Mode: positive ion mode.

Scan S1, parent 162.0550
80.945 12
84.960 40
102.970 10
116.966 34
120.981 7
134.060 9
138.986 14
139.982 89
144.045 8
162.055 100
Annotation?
Probably not a sample metabolite as such: magnesium adduct ion, MgC3H12N3OS+. RT 114 s.

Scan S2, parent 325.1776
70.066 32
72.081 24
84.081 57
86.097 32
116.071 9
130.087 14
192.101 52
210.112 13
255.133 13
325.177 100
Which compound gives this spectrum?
By mass alone: 130.087 C6H12NO2+, 116.071 C5H10NO2+, 86.097 C5H12N+, 84.081 C5H10N+, 72.081 C4H10N+, 70.066 C4H8N+. RT 118 s.

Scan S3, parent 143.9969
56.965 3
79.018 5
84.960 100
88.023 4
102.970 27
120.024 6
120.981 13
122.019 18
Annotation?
Reads as inorganic or metal-containing ion. RT 114 s.

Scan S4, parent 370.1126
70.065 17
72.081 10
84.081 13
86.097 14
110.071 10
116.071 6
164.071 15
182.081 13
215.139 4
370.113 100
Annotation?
Ion formula probably C15H17N5NaO5+. This ion alone may not settle the call. RT 124 s.
Peaks: 70.065: C4H8N+; 72.081: C4H10N+; 84.081: C5H10N+; 86.097: C5H12N+; 110.071: C5H8N3+; 116.071: C5H10NO2+; 164.071: C9H10NO2+; 182.081: C9H12NO3+; 370.113: precursor

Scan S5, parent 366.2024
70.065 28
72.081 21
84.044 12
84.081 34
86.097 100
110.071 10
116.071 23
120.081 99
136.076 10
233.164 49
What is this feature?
[M+H]+ of C18H27N3O5; a weak lead is Phe-Leu-Ser, CC(C)CC(NC(=O)C(N)Cc1ccccc1)C(=O)NC(CO)C(=O)O or something close to it. Class: Polypeptides. RT 110 s.
Peaks: 70.065: C4H8N+; 72.081: C4H10N+; 84.044: C4H6NO+; 84.081: C5H10N+; 86.097: C5H12N+; 110.071: C5H8N3+; 116.071: C5H10NO2+; 120.081: C8H10N+; 136.076: C8H10NO+; 233.164: C14H21N2O+
Ranked candidates for C18H27N3O5 [M+H]+: Phe-Ile-Ser, CCC(C)C(NC(=O)C(N)Cc1ccccc1)C(=O)NC(CO)C(=O)O: 17%; Phe-Leu-Ser, CC(C)CC(NC(=O)C(N)Cc1ccccc1)C(=O)NC(CO)C(=O)O: 17%; Leu-Phe-Ser, CC(C)CC(N)C(=O)NC(Cc1ccccc1)C(=O)NC(CO)C(=O)O: 3%; something else: 63%

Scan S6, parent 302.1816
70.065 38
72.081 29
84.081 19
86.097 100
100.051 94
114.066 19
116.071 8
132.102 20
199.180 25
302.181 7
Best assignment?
Ion formula probably C12H24N5O4+. RT 108 s.
Peaks: 70.065: C4H8N+; 72.081: C4H10N+; 84.081: C5H10N+; 86.097: C5H12N+; 100.051: C3H6N3O+; 114.066: C4H8N3O+; 116.071: C5H10NO2+; 132.102: C6H14NO2+; 199.180: C11H23N2O+; 302.181: precursor

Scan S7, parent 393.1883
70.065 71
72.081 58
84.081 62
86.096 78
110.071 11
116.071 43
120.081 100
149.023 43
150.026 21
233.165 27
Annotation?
Ion formula probably C16H30N3O6S+. What was isolated is the M+1 isotope of that ion. RT 125 s.

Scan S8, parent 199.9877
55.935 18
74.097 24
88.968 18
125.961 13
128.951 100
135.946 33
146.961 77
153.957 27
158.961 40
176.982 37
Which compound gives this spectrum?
Reads as inorganic or metal-containing ion. RT 104 s.

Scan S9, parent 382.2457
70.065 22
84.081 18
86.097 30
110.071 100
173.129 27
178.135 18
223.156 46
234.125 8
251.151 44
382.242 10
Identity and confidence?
[M+H]+ of C18H31N5O4; a weak lead is CCC(C)C(NC(=O)C(Cc1cnc[nH]1)NC(=O)C(N)CC(C)C)C(=O)O or something close to it. Class: Polypeptides. RT 120 s.
Peaks: 70.065: C4H8N+; 84.081: C5H10N+; 86.097: C5H12N+; 110.071: C5H8N3+; 173.129: C8H17N2O2+; 178.135: C10H16N3+; 223.156: C11H19N4O+; 234.125: C12H16N3O2+; 251.151: C12H19N4O2+; 382.242: precursor

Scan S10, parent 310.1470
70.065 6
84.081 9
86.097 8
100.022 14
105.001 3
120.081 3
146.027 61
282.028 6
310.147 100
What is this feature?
Ion formula probably C16H24NO3S+. A better scan would help confirm this. RT 107 s.
Peaks: 70.065: C4H8N+; 84.081: C5H10N+; 86.097: C5H12N+; 100.022: C4H6NS+; 105.001: C3H5O2S+; 120.081: C8H10N+; 146.027: C5H8NO2S+; 310.147: precursor
Ranked candidates for C16H23NO3S [M+H]+: CCC(C)(C)c1ccc(OCC2NC(C(=O)O)CS2)cc1: 15%; Cc1ccc(C(C)(C)C)c(OCC2NC(C(=O)O)CS2)c1: 3%; something else: 82%

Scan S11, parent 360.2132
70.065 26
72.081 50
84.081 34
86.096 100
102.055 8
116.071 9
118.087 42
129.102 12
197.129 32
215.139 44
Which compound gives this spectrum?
[M+H]+ of C16H29N3O6; a weak lead is Glu-Ile-Val, CCC(C)C(NC(=O)C(N)CCC(=O)O)C(=O)NC(C(=O)O)C(C)C or something close to it. Class: Polypeptides. RT 110 s.
Peaks: 70.065: C4H8N+; 72.081: C4H10N+; 84.081: C5H10N+; 86.096: C5H12N+; 102.055: C4H8NO2+; 116.071: C5H10NO2+; 118.087: C5H12NO2+; 129.102: C6H13N2O+; 197.129: C10H17N2O2+; 215.139: C10H19N2O3+
Ranked candidates for C16H29N3O6 [M+H]+: Glu-Ile-Val, CCC(C)C(NC(=O)C(N)CCC(=O)O)C(=O)NC(C(=O)O)C(C)C: 34%; Glu-Leu-Val, CC(C)CC(NC(=O)C(N)CCC(=O)O)C(=O)NC(C(=O)O)C(C)C: 9%; something else: 57%

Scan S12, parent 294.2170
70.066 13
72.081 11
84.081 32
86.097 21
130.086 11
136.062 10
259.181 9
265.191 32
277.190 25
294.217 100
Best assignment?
Ion formula probably C16H28N3O2+. A better scan would help confirm this. RT 124 s.
Peaks: 70.066: C4H8N+; 72.081: C4H10N+; 84.081: C5H10N+; 86.097: C5H12N+; 130.086: C6H12NO2+; 259.181: C16H23N2O+; 265.191: C15H25N2O2+; 277.190: C16H25N2O2+; 294.217: precursor

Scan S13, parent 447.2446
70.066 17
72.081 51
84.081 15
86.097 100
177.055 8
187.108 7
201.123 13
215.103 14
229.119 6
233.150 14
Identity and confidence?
C19H35N4O8+; most likely C19H34N4O8 as [M+H]+. No structure assigned. A better scan would help confirm this. RT 119 s.
Peaks: 70.066: C4H8N+; 72.081: C4H10N+; 84.081: C5H10N+; 86.097: C5H12N+; 177.055: C10H9O3+; 187.108: C8H15N2O3+; 201.123: C9H17N2O3+; 215.103: C9H15N2O4+; 229.119: C10H17N2O4+; 233.150: C10H21N2O4+

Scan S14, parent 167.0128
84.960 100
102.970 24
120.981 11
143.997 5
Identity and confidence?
Reads as inorganic or metal-containing ion. RT 104 s.

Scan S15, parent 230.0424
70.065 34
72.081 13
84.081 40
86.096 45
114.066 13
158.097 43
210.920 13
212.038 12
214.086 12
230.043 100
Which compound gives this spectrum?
Ion formula C10H9NNaO4+; adduct and structure open. This ion alone may not settle the call. Some main peaks are unassigned, so the spectrum may be mixed. RT 113 s.

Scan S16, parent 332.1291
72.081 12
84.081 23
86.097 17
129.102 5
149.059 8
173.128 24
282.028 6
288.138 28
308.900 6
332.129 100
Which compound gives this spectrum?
C16H23NNaO3S+; most likely C16H23NO3S as [M+Na]+. No structure assigned. This ion alone may not settle the call. RT 111 s.
Peaks: 72.081: C4H10N+; 84.081: C5H10N+; 86.097: C5H12N+; 149.059: C9H9O2+; 332.129: precursor

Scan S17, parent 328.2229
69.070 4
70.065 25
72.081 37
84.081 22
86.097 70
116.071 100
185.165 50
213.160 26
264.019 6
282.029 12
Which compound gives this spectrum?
[M+H]+ of C16H29N3O4; a weak lead is Leu-Val-Pro, CC(C)CC(N)C(=O)NC(C(=O)N1CCCC1C(=O)O)C(C)C or something close to it. Class: Carboxylic acids and derivatives. RT 112 s.
Peaks: 69.070: C5H9+; 70.065: C4H8N+; 72.081: C4H10N+; 84.081: C5H10N+; 86.097: C5H12N+; 116.071: C5H10NO2+; 185.165: C10H21N2O+; 213.160: C11H21N2O2+
Ranked candidates for C16H29N3O4 [M+H]+: Ile-Val-Pro, CCC(C)C(N)C(=O)NC(C(=O)N1CCCC1C(=O)O)C(C)C: 10%; Val-Ile-Pro, CCC(C)C(NC(=O)C(N)C(C)C)C(=O)N1CCCC1C(=O)O: 8%; Leu-Val-Pro, CC(C)CC(N)C(=O)NC(C(=O)N1CCCC1C(=O)O)C(C)C: 6%; Val-Leu-Pro, CC(C)CC(NC(=O)C(N)C(C)C)C(=O)N1CCCC1C(=O)O: 4%; something else: 72%

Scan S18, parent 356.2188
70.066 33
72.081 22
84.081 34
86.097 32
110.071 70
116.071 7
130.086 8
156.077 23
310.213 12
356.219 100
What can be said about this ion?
Ion formula probably C17H30N3O5+. A better scan would help confirm this. RT 113 s.
Peaks: 70.066: C4H8N+; 72.081: C4H10N+; 84.081: C5H10N+; 86.097: C5H12N+; 110.071: C5H8N3+; 116.071: C5H10NO2+; 130.086: C6H12NO2+; 156.077: C6H10N3O2+; 310.213: C16H28N3O3+; 356.219: precursor

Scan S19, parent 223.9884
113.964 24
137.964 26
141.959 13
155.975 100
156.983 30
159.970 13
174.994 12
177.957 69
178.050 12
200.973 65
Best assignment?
Reads as inorganic or metal-containing ion. RT 102 s.

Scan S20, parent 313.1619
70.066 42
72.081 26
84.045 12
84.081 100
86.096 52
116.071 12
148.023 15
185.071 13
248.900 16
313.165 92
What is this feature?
By mass alone: 116.071 C5H10NO2+, 86.096 C5H12N+, 84.081 C5H10N+, 84.045 C4H6NO+, 72.081 C4H10N+, 70.066 C4H8N+. RT 120 s.

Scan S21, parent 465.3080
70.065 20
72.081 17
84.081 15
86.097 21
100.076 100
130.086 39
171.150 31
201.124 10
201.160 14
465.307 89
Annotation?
C24H41N4O5+; most likely C24H40N4O5 as [M+H]+. No structure assigned. RT 119 s.
Peaks: 70.065: C4H8N+; 72.081: C4H10N+; 84.081: C5H10N+; 86.097: C5H12N+; 100.076: C5H10NO+; 130.086: C6H12NO2+; 171.150: C9H19N2O+; 201.124: C9H17N2O3+; 201.160: C10H21N2O2+; 465.307: precursor
Ranked candidates for C24H40N4O5 [M+H]+: CC(=O)NCCCNCCCCN(CCCNC(=O)C(C)O)C(=O)CCc1ccc(O)cc1 (in silico): 11%; something else: 89%

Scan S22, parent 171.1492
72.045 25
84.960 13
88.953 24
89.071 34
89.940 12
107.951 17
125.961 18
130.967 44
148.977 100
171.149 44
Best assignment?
Ion formula probably C9H19N2O+. Some main peaks are unassigned, so the spectrum may be mixed. RT 109 s.

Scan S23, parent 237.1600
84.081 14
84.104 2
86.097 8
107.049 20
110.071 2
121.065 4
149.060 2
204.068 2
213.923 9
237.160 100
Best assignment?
C13H21N2O2+; most likely C13H20N2O2 as [M+H]+. No structure assigned. A better scan would help confirm this. RT 120 s.
Peaks: 84.081: C5H10N+; 86.097: C5H12N+; 107.049: C7H7O+; 121.065: C8H9O+; 149.060: C9H9O2+; 237.160: precursor
Ranked candidates for C13H20N2O2 [M+H]+: NCCCCCNC(=O)C(O)c1ccccc1 (in silico): 15%; something else: 85%

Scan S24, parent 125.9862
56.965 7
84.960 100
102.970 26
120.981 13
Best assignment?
Probably not a sample metabolite as such: calcium adduct ion, CaC3H4NO2+. RT 111 s.

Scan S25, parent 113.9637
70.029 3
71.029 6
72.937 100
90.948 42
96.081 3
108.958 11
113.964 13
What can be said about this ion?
Probably not a sample metabolite as such: iron adduct ion, FeC2H4NO+. RT 105 s.

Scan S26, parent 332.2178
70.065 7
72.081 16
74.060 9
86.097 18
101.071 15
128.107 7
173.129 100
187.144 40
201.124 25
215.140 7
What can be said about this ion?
C15H30N3O5+; most likely C15H29N3O5 as [M+H]+. No structure assigned. RT 121 s.
Peaks: 70.065: C4H8N+; 72.081: C4H10N+; 74.060: C3H8NO+; 86.097: C5H12N+; 101.071: C4H9N2O+; 128.107: C7H14NO+; 173.129: C8H17N2O2+; 187.144: C9H19N2O2+; 201.124: C9H17N2O3+; 215.140: C10H19N2O3+
Ranked candidates for C15H29N3O5 [M+H]+: Thr-Val-Leu, CC(C)CC(NC(=O)C(NC(=O)C(N)C(C)O)C(C)C)C(=O)O: 20%; Thr-Val-Ile, CCC(C)C(NC(=O)C(NC(=O)C(N)C(C)O)C(C)C)C(=O)O: 14%; something else: 66%

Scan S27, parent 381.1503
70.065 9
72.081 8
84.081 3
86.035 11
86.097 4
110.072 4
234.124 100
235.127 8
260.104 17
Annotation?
By mass alone: 72.081 C4H10N+, 70.065 C4H8N+. RT 104 s.

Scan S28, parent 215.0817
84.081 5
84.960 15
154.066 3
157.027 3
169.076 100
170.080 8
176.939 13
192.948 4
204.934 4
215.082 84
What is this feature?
Ion formula probably C12H11N2O2+. RT 107 s.
Peaks: 169.076: C11H9N2+; 215.082: precursor
Ranked candidates for C12H10N2O2 [M+H]+: 4,9-dihydro-3H-pyrido[3,4-b]indole-3-carboxylic acid, O=C(O)C1Cc2c([nH]c3ccccc23)C=N1: 35%; something else: 65%

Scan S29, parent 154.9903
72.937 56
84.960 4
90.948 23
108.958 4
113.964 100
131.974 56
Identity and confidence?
Reads as inorganic or metal-containing ion. RT 116 s.

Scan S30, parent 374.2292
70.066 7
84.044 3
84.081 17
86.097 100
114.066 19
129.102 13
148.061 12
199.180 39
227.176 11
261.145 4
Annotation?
[M+H]+ of C17H31N3O6; a weak lead is Ile-Ile-Glu, CCC(C)C(N)C(=O)NC(C(=O)NC(CCC(=O)O)C(=O)O)C(C)CC or something close to it. RT 110 s.
Peaks: 70.066: C4H8N+; 84.081: C5H10N+; 86.097: C5H12N+; 114.066: C4H8N3O+; 129.102: C6H13N2O+; 148.061: C5H10NO4+; 199.180: C11H23N2O+; 227.176: C12H23N2O2+; 261.145: C11H21N2O5+
Ranked candidates for C17H31N3O6 [M+H]+: Ile-Ile-Glu, CCC(C)C(N)C(=O)NC(C(=O)NC(CCC(=O)O)C(=O)O)C(C)CC: 16%; Leu-Leu-Glu, CC(C)CC(N)C(=O)NC(CC(C)C)C(=O)NC(CCC(=O)O)C(=O)O: 10%; Ile-Leu-Glu, CCC(C)C(N)C(=O)NC(CC(C)C)C(=O)NC(CCC(=O)O)C(=O)O: 7%; Leu-Ile-Glu, CCC(C)C(NC(=O)C(N)CC(C)C)C(=O)NC(CCC(=O)O)C(=O)O: 5%; something else: 62%

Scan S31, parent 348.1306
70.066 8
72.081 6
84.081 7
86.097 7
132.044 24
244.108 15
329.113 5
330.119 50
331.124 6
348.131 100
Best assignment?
Ion formula probably C15H18N5O5+. This ion alone may not settle the call. RT 124 s.
Peaks: 70.066: C4H8N+; 72.081: C4H10N+; 84.081: C5H10N+; 86.097: C5H12N+; 132.044: C8H6NO+; 244.108: C13H14N3O2+; 330.119: C15H16N5O4+; 348.131: precursor

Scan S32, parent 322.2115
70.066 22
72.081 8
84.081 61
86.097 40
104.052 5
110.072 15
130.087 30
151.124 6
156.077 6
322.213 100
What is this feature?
By mass alone: 130.087 C6H12NO2+, 110.072 C5H8N3+, 86.097 C5H12N+, 84.081 C5H10N+, 72.081 C4H10N+, 70.066 C4H8N+. Candidate ion formulas, none certain: C17H28N3O3+ 0.34. RT 114 s.

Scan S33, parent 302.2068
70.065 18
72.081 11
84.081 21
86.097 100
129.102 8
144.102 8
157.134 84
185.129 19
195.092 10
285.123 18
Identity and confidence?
[M+H]+ of C14H27N3O4; a weak lead is Ala-Ile-Val, CCC(C)C(NC(=O)C(C)N)C(=O)NC(C(=O)O)C(C)C or something close to it. RT 117 s.
Peaks: 70.065: C4H8N+; 72.081: C4H10N+; 84.081: C5H10N+; 86.097: C5H12N+; 129.102: C6H13N2O+; 144.102: C7H14NO2+; 157.134: C8H17N2O+; 185.129: C9H17N2O2+
Ranked candidates for C14H27N3O4 [M+H]+: Ala-Ile-Val, CCC(C)C(NC(=O)C(C)N)C(=O)NC(C(=O)O)C(C)C: 54%; Ala-Leu-Val, CC(C)CC(NC(=O)C(C)N)C(=O)NC(C(=O)O)C(C)C: 6%; something else: 40%

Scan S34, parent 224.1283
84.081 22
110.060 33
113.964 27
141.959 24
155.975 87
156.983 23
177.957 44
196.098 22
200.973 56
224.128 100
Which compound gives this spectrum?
Ion formula probably C12H18NO3+. A better scan would help confirm this. Some main peaks are unassigned, so the spectrum may be mixed. RT 118 s.
